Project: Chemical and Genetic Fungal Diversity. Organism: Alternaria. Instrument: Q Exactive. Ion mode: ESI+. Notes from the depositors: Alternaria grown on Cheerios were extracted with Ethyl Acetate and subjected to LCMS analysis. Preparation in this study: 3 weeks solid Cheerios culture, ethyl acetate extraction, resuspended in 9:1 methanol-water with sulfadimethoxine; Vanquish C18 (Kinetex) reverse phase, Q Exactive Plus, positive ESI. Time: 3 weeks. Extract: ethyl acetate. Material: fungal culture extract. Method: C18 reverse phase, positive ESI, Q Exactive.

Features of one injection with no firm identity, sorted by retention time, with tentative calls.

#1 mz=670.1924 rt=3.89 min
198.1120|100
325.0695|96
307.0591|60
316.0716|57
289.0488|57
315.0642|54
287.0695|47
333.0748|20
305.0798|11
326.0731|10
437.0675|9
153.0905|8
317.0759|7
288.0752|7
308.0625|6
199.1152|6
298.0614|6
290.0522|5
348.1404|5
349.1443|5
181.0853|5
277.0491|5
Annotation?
Tentative formulas, best first: C24H36N3O19+ 0.11.

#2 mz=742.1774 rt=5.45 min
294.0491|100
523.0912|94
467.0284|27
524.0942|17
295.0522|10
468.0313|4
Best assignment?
Tentative formulas, best first: C24H41NO23P+ 0.14.

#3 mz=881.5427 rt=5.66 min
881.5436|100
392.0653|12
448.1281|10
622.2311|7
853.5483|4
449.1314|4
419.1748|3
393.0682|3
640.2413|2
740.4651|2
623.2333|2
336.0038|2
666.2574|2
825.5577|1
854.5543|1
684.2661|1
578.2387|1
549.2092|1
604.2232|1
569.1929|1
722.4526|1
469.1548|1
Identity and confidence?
Mass differences fit CO to 853.5483.

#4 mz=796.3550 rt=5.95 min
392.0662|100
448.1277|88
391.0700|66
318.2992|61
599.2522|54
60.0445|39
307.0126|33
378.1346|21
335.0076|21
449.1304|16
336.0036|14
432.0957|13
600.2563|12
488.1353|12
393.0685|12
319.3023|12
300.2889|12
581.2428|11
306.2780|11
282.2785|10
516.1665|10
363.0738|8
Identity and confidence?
Low-mass fragments fit 60.0445 C2H6NO+.

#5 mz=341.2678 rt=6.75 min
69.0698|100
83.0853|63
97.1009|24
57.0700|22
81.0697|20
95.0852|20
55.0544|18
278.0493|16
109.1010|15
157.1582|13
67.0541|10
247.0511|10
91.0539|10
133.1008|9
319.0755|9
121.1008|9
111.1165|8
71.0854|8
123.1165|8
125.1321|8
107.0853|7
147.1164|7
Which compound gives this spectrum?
Likely formula C20H36O4 ([M+H]+, ion C20H37O4+). (p = 0.79).
Assigned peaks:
- m/z 55.0544 C4H7+
- m/z 57.0700 C4H9+
- m/z 67.0541 C5H7+
- m/z 69.0698 C5H9+
- m/z 71.0854 C5H11+
- m/z 81.0697 C6H9+
- m/z 83.0853 C6H11+
- m/z 91.0539 C7H7+
- m/z 95.0852 C7H11+
- m/z 97.1009 C7H13+
- m/z 107.0853 C8H11+
- m/z 109.1010 C8H13+
- m/z 111.1165 C8H15+
- m/z 121.1008 C9H13+
- m/z 123.1165 C9H15+
- m/z 125.1321 C9H17+
- m/z 133.1008 C10H13+
- m/z 147.1164 C11H15+
- m/z 157.1582 C10H21O+

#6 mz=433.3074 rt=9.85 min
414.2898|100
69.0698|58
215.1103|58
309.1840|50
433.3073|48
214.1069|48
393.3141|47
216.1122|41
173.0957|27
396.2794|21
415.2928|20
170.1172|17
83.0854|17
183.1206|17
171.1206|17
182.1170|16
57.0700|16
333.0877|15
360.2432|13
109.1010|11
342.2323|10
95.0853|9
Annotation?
Low-mass fragments fit 170.1172 C9H16NO2+, 109.1010 C8H13+, 95.0853 C7H11+, 83.0854 C6H11+, 69.0698 C5H9+, 57.0700 C4H9+.
